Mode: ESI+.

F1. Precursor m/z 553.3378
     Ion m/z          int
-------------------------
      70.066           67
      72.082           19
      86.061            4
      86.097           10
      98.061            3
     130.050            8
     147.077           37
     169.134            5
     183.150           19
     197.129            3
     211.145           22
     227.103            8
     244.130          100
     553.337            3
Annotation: [M+H]+ of C26H44N6O7; a weak lead is CC(C)CC(N)C(=O)N1CCCC1C(=O)NC(C(=O)N1CCCC1C(=O)NC(CCC(N)=O)C(=O)O)C(C)C or something close to it. Observed at 3.6 min.
Candidates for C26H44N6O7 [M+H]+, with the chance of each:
CC(C)CC(N)C(=O)N1CCCC1C(=O)NC(C(=O)N1CCCC1C(=O)NC(CCC(N)=O)C(=O)O)C(C)C 55%
other 45%
Annotated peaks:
553.337 C26H45N6O7+ precursor
244.130 C10H18N3O4+
227.103 C10H15N2O4+
211.145 C11H19N2O2+
183.150 C10H19N2O+
169.134 C9H17N2O+
147.077 C5H11N2O3+
130.050 C5H8NO3+
86.097 C5H12N+
72.082 C4H10N+
70.066 C4H8N+

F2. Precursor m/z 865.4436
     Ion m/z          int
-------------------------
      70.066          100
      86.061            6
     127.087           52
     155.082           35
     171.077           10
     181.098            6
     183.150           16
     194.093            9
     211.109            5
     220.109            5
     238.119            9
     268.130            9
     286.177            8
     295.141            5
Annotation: By mass alone: 171.077 C7H11N2O3+, 155.082 C7H11N2O2+, 127.087 C6H11N2O+, 86.061 C4H8NO+. Observed at 3.6 min.

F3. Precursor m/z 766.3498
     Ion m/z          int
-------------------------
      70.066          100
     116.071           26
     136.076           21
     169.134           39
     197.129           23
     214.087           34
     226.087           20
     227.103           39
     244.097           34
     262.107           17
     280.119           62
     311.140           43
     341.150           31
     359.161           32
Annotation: Best ion formula, uncertain: C35H52N5O14+. Observed at 3.5 min.
Annotated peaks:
359.161 C19H23N2O5+
341.150 C19H21N2O4+
311.140 C18H19N2O3+
280.119 C14H18NO5+
262.107 C14H16NO4+
244.097 C14H14NO3+
227.103 C10H15N2O4+
226.087 C14H12NO2+
214.087 C13H12NO2+
197.129 C10H17N2O2+
169.134 C9H17N2O+
136.076 C8H10NO+
116.071 C5H10NO2+
70.066 C4H8N+

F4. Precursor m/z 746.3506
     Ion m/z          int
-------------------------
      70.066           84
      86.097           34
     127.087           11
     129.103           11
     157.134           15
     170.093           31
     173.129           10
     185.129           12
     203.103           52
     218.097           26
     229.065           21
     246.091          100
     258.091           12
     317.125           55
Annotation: C30H52N9O11S+; most likely C30H51N9O11S as [M+H]+. No structure assigned. Observed at 3.3 min.
Candidates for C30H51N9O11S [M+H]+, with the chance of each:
CSCCC(NC(=O)C(N)CC(N)=O)C(=O)NC(C)C(=O)NC(CC(C)C)C(=O)NC(CC(N)=O)C(=O)N1CCCC1C(=O)NC(CO)C(=O)O (in silico) 13%
other 87%
Annotated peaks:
203.103 C8H15N2O4+
185.129 C9H17N2O2+
173.129 C8H17N2O2+
170.093 C7H12N3O2+
157.134 C8H17N2O+
129.103 C6H13N2O+
127.087 C6H11N2O+
86.097 C5H12N+
70.066 C4H8N+

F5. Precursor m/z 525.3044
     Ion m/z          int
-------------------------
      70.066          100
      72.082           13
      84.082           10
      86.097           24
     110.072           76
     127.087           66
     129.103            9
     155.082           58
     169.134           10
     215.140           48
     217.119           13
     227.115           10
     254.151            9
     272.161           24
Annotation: Best ion formula, uncertain: C24H41N6O7+. Observed at 3.3 min.
Annotated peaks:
272.161 C12H22N3O4+
254.151 C12H20N3O3+
227.115 C9H15N4O3+
217.119 C9H17N2O4+
215.140 C10H19N2O3+
169.134 C9H17N2O+
155.082 C7H11N2O2+
129.103 C6H13N2O+
127.087 C6H11N2O+
110.072 C5H8N3+
86.097 C5H12N+
84.082 C5H10N+
72.082 C4H10N+
70.066 C4H8N+

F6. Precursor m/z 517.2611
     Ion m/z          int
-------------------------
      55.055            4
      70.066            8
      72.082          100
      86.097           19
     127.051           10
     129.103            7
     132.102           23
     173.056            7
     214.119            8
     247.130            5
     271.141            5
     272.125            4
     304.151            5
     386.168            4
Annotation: C21H37N6O9+; most likely C21H36N6O9 as [M+H]+. No structure assigned. Observed at 3.4 min.
Annotated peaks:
304.151 C12H22N3O6+
272.125 C11H18N3O5+
271.141 C11H19N4O4+
247.130 C10H19N2O5+
214.119 C9H16N3O3+
173.056 C6H9N2O4+
132.102 C6H14NO2+
129.103 C6H13N2O+
127.051 C5H7N2O2+
86.097 C5H12N+
72.082 C4H10N+
70.066 C4H8N+

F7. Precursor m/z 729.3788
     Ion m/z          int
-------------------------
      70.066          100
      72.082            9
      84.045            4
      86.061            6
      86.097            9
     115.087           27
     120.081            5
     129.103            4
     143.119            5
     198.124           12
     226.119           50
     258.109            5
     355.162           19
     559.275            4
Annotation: By mass alone: 143.119 C7H15N2O+, 115.087 C5H11N2O+, 86.097 C5H12N+, 86.061 C4H8NO+. Observed at 3.6 min.

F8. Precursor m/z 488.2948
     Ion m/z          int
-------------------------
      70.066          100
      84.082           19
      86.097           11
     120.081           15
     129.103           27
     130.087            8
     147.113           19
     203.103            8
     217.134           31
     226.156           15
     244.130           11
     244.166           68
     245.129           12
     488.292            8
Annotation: By mass alone: 147.113 C6H15N2O2+, 130.087 C6H12NO2+, 129.103 C6H13N2O+, 120.081 C8H10N+, 86.097 C5H12N+, 84.082 C5H10N+. Possible markers: 120.081 (phenylalanine immonium), 84.082 (lysine or pipecolate immonium). Observed at 3.4 min.

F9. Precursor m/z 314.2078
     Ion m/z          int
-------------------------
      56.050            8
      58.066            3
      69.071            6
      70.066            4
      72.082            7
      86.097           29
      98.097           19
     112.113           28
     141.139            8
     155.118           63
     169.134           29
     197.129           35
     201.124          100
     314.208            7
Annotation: C15H28N3O4+; most likely C15H27N3O4 as [M+H]+. No structure assigned. Class: Carboxylic acids and derivatives. Observed at 3.5 min.
Annotated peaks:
314.208 C15H28N3O4+ precursor
201.124 C9H17N2O3+
197.129 C10H17N2O2+
169.134 C9H17N2O+
155.118 C8H15N2O+
141.139 C8H17N2+
112.113 C7H14N+
98.097 C6H12N+
86.097 C5H12N+
72.082 C4H10N+
69.071 C5H9+
56.050 C3H6N+

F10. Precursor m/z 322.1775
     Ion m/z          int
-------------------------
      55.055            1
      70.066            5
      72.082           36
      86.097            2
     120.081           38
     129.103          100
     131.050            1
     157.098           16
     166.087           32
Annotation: [M+H]+ of C16H23N3O4; a weak lead is Val-Gly-Phe, CC(C)C(N)C(=O)NCC(=O)NC(Cc1ccccc1)C(=O)O or something close to it. Class: Polypeptides. Observed at 3.3 min.
Candidates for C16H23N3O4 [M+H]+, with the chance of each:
Val-Gly-Phe, CC(C)C(N)C(=O)NCC(=O)NC(Cc1ccccc1)C(=O)O 68%
other 32%
Annotated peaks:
166.087 C9H12NO2+
157.098 C7H13N2O2+
129.103 C6H13N2O+
120.081 C8H10N+
72.082 C4H10N+
70.066 C4H8N+

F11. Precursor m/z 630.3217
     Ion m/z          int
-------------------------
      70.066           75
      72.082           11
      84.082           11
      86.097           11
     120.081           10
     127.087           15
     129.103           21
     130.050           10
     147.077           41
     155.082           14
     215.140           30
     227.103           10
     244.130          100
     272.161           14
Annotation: By mass alone: 155.082 C7H11N2O2+, 147.077 C5H11N2O3+, 130.050 C5H8NO3+, 129.103 C6H13N2O+, 127.087 C6H11N2O+, 120.081 C8H10N+, 86.097 C5H12N+, 84.082 C5H10N+. Observed at 3.6 min.

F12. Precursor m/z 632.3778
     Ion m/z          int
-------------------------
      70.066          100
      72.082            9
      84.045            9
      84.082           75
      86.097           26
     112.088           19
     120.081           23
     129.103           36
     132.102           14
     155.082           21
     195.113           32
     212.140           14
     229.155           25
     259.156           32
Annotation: By mass alone: 155.082 C7H11N2O2+, 132.102 C6H14NO2+, 129.103 C6H13N2O+, 120.081 C8H10N+, 112.088 C5H10N3+, 86.097 C5H12N+, 84.082 C5H10N+, 84.045 C4H6NO+. Possible markers: 120.081 (phenylalanine immonium), 86.097 (leucine or isoleucine immonium), 84.082 (lysine or pipecolate immonium). Observed at 3.3 min.

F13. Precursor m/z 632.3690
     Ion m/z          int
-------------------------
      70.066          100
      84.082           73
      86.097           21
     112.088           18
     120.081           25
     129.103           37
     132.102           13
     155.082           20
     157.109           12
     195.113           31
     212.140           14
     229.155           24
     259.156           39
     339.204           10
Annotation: Best ion formula, uncertain: C29H54N5O8S+. The call may need more than this one scan. Observed at 3.3 min.
Annotated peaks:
339.204 C16H27N4O4+
259.156 C14H19N4O+
229.155 C11H21N2O3+
212.140 C10H18N3O2+
195.113 C10H15N2O2+
157.109 C6H13N4O+
155.082 C7H11N2O2+
132.102 C6H14NO2+
129.103 C6H13N2O+
120.081 C8H10N+
112.088 C5H10N3+
86.097 C5H12N+
84.082 C5H10N+
70.066 C4H8N+

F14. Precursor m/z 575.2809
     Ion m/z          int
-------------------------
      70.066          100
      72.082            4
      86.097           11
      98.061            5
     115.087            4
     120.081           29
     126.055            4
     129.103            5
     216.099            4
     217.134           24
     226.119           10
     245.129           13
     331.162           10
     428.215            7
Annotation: Likely NC(=O)CCC(NC(=O)C1CCCN1C(=O)C1CCCN1C(=O)C(N)Cc1ccccc1)C(=O)NC(CO)C(=O)O or a close isomer (C27H38N6O8, [M+H]+). Class: Polypeptides. Observed at 3.3 min.
Candidates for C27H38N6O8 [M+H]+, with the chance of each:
NC(=O)CCC(NC(=O)C1CCCN1C(=O)C1CCCN1C(=O)C(N)Cc1ccccc1)C(=O)NC(CO)C(=O)O 73%
other 27%
Annotated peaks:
428.215 C18H30N5O7+
331.162 C13H23N4O6+
245.129 C14H17N2O2+
226.119 C10H16N3O3+
217.134 C13H17N2O+
216.099 C8H14N3O4+
129.103 C6H13N2O+
120.081 C8H10N+
115.087 C5H11N2O+
98.061 C5H8NO+
86.097 C5H12N+
72.082 C4H10N+
70.066 C4H8N+

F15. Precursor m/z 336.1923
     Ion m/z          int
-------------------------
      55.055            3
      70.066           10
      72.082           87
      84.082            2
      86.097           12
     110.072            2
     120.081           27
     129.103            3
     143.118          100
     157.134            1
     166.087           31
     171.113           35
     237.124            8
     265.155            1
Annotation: [M+H]+ of C17H25N3O4; a weak lead is Ala-Val-Phe, CC(N)C(=O)NC(C(=O)NC(Cc1ccccc1)C(=O)O)C(C)C or something close to it. Class: Polypeptides. Observed at 3.3 min.
Candidates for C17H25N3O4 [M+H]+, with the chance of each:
Ala-Val-Phe, CC(N)C(=O)NC(C(=O)NC(Cc1ccccc1)C(=O)O)C(C)C 25%
Val-Ala-Phe, CC(NC(=O)C(N)C(C)C)C(=O)NC(Cc1ccccc1)C(=O)O 7%
other 68%
Annotated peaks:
237.124 C12H17N2O3+ loss of C5H9NO
171.113 C8H15N2O2+
166.087 C9H12NO2+
143.118 C7H15N2O+
120.081 C8H10N+
86.097 C5H12N+
72.082 C4H10N+
70.066 C4H8N+

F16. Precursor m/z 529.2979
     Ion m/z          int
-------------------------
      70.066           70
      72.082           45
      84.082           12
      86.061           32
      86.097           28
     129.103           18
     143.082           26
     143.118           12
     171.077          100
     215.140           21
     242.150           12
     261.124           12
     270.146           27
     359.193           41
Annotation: C23H41N6O8+; most likely C23H40N6O8 as [M+H]+. No structure assigned. Class: Carboxylic acids and derivatives. Observed at 3.3 min.
Annotated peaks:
359.193 C15H27N4O6+
270.146 C12H20N3O4+
261.124 C14H17N2O3+
242.150 C11H20N3O3+
215.140 C10H19N2O3+
171.077 C7H11N2O3+
143.118 C7H15N2O+
143.082 C6H11N2O2+
129.103 C6H13N2O+
86.097 C5H12N+
86.061 C4H8NO+
84.082 C5H10N+
72.082 C4H10N+
70.066 C4H8N+

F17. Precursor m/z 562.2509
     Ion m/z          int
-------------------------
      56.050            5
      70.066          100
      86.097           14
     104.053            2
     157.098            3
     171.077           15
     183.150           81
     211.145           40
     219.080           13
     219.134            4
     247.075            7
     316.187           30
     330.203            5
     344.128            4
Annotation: By mass alone: 171.077 C7H11N2O3+, 86.097 C5H12N+. Observed at 3.5 min.

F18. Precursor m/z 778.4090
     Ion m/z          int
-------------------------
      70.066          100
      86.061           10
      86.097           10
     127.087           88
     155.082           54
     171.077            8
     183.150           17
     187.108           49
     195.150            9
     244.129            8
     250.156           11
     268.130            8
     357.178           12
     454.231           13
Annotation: C35H56N9O11+; most likely C35H55N9O11 as [M+H]+. No structure assigned. Class: Polypeptides. Observed at 3.5 min.
Candidates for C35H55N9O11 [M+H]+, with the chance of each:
CC(C)CC(NC(=O)C1CCCN1C(=O)CN)C(=O)NCC(=O)N1CCCC1C(=O)N1CC(O)CC1C(=O)NCC(=O)N1CCCC1C(=O)NC(C)C(=O)O (in silico) 11%
other 89%
Annotated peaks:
268.130 C12H18N3O4+
250.156 C13H20N3O2+
244.129 C10H18N3O4+
195.150 C11H19N2O+
187.108 C8H15N2O3+
183.150 C10H19N2O+
171.077 C7H11N2O3+
155.082 C7H11N2O2+
127.087 C6H11N2O+
86.097 C5H12N+
86.061 C4H8NO+
70.066 C4H8N+

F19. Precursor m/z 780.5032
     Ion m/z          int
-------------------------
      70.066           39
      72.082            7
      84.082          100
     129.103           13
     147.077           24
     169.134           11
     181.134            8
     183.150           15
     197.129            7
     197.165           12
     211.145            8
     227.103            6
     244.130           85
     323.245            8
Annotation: By mass alone: 169.134 C9H17N2O+, 147.077 C5H11N2O3+, 129.103 C6H13N2O+, 84.082 C5H10N+. Possible markers: 84.082 (lysine or pipecolate immonium). Observed at 3.4 min.

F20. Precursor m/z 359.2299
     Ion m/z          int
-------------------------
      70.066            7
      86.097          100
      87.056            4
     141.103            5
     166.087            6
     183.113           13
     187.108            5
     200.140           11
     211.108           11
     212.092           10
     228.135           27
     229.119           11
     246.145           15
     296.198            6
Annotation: [M+H]+ of C16H30N4O5; a weak lead is Leu-Asn-Ile, CCC(C)C(NC(=O)C(CC(N)=O)NC(=O)C(N)CC(C)C)C(=O)O or something close to it. Observed at 3.6 min.
Candidates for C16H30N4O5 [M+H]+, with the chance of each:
Leu-Asn-Ile, CCC(C)C(NC(=O)C(CC(N)=O)NC(=O)C(N)CC(C)C)C(=O)O 17%
Ile-Asn-Ile, CCC(C)C(N)C(=O)NC(CC(N)=O)C(=O)NC(C(=O)O)C(C)CC 12%
Ile-Asn-Leu, CCC(C)C(N)C(=O)NC(CC(N)=O)C(=O)NC(CC(C)C)C(=O)O 7%
Leu-Asn-Leu, CC(C)CC(N)C(=O)NC(CC(N)=O)C(=O)NC(CC(C)C)C(=O)O 6%
other 58%
Annotated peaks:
296.198 C15H26N3O3+ loss of CH5NO2
246.145 C10H20N3O4+
229.119 C10H17N2O4+
228.135 C10H18N3O3+
212.092 C10H14NO4+
211.108 C10H15N2O3+
200.140 C9H18N3O2+
187.108 C8H15N2O3+
183.113 C9H15N2O2+
166.087 C9H12NO2+
141.103 C7H13N2O+
86.097 C5H12N+
70.066 C4H8N+

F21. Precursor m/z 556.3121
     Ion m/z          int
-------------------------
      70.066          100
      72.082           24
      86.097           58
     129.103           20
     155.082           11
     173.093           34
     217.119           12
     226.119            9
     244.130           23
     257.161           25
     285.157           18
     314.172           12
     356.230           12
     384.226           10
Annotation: By mass alone: 173.093 C7H13N2O3+, 155.082 C7H11N2O2+, 129.103 C6H13N2O+, 86.097 C5H12N+. Possible markers: 86.097 (leucine or isoleucine immonium). Observed at 3.4 min.

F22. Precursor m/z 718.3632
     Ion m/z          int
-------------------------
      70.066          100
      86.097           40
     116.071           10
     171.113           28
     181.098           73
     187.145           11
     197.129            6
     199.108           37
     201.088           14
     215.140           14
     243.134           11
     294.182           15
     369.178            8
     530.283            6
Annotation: C30H52N7O13+; most likely C30H51N7O13 as [M+H]+. No structure assigned. Observed at 3.4 min.
Annotated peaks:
294.182 C15H24N3O3+
243.134 C11H19N2O4+
215.140 C10H19N2O3+
201.088 C8H13N2O4+
199.108 C9H15N2O3+
197.129 C10H17N2O2+
187.145 C9H19N2O2+
181.098 C9H13N2O2+
171.113 C8H15N2O2+
116.071 C5H10NO2+
86.097 C5H12N+
70.066 C4H8N+

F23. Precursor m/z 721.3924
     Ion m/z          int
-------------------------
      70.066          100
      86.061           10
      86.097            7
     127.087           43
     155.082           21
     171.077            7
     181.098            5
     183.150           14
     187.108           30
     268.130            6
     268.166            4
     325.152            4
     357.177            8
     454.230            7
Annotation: Best ion formula, uncertain: C33H53N8O10+. Observed at 3.3 min.
Annotated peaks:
454.230 C20H32N5O7+
268.166 C13H22N3O3+
187.108 C8H15N2O3+
183.150 C10H19N2O+
181.098 C9H13N2O2+
171.077 C7H11N2O3+
155.082 C7H11N2O2+
127.087 C6H11N2O+
86.097 C5H12N+
86.061 C4H8NO+
70.066 C4H8N+

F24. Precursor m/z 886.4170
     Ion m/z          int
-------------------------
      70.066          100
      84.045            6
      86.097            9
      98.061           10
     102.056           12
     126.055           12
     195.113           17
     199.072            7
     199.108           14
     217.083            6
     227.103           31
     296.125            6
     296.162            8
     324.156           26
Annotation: By mass alone: 126.055 C6H8NO2+, 102.056 C4H8NO2+, 98.061 C5H8NO+, 86.097 C5H12N+, 84.045 C4H6NO+. Observed at 3.6 min.

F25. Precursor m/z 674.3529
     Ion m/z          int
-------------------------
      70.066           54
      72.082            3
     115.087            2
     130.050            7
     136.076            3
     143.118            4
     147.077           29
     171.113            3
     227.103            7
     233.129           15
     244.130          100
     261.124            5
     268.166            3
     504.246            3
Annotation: [M+H]+ of C32H47N7O9; a weak lead is CC(N)C(=O)NC(C(=O)N1CCCC1C(=O)NC(Cc1ccc(O)cc1)C(=O)N1CCCC1C(=O)NC(CCC(N)=O)C(=O)O)C(C)C or something close to it. Class: Carboxylic acids and derivatives. Observed at 3.6 min.
Candidates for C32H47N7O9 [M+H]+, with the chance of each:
CC(N)C(=O)NC(C(=O)N1CCCC1C(=O)NC(Cc1ccc(O)cc1)C(=O)N1CCCC1C(=O)NC(CCC(N)=O)C(=O)O)C(C)C 56%
other 44%
Annotated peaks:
261.124 C14H17N2O3+
244.130 C10H18N3O4+
233.129 C13H17N2O2+
227.103 C10H15N2O4+
147.077 C5H11N2O3+
143.118 C7H15N2O+
130.050 C5H8NO3+
70.066 C4H8N+

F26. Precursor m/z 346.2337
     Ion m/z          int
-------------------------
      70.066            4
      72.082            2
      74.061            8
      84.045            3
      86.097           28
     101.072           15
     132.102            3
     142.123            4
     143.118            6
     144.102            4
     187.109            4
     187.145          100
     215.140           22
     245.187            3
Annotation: [M+H]+ of C16H31N3O5; a weak lead is Thr-Leu-Ile, CCC(C)C(NC(=O)C(CC(C)C)NC(=O)C(N)C(C)O)C(=O)O or something close to it. Class: Polypeptides. Observed at 3.6 min.
Candidates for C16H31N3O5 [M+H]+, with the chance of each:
Thr-Ile-Ile, CCC(C)C(NC(=O)C(NC(=O)C(N)C(C)O)C(C)CC)C(=O)O 13%
Thr-Ile-Leu, CCC(C)C(NC(=O)C(N)C(C)O)C(=O)NC(CC(C)C)C(=O)O 7%
Thr-Leu-Ile, CCC(C)C(NC(=O)C(CC(C)C)NC(=O)C(N)C(C)O)C(=O)O 5%
other 75%
Annotated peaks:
215.140 C10H19N2O3+
187.145 C9H19N2O2+
143.118 C7H15N2O+
101.072 C4H9N2O+
86.097 C5H12N+
74.061 C3H8NO+

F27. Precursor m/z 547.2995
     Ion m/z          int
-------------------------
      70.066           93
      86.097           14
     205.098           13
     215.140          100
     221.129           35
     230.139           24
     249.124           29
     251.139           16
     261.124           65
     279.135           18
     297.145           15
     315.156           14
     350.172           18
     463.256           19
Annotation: By mass alone: 86.097 C5H12N+. Observed at 3.4 min.

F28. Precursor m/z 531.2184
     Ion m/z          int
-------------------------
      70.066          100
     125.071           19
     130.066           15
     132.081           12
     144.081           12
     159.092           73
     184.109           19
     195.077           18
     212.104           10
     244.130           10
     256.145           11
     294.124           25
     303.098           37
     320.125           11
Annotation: By mass alone: 159.092 C10H11N2+, 144.081 C10H10N+, 132.081 C9H10N+, 130.066 C9H8N+, 125.071 C6H9N2O+. Possible markers: 159.092 (tryptophan immonium). Observed at 3.6 min.

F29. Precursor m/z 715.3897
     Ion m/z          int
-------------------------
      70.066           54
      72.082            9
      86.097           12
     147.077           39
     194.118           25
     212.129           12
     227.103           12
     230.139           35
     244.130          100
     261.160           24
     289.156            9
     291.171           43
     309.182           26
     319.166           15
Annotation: By mass alone: 147.077 C5H11N2O3+, 86.097 C5H12N+. Observed at 3.6 min.

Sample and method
Species: Akkermansia muciniphila
Mass spectrometer: Q Exactive
Study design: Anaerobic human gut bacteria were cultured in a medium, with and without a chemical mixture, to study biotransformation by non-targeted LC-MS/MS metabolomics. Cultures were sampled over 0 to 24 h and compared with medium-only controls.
Sample metadata: treatment: no chemical mixture (control); extract: methanol-water 1:1; strain: ATCC BAA-835; time: 18 h; method: C18 reverse phase, positive ESI, Q Exactive
Data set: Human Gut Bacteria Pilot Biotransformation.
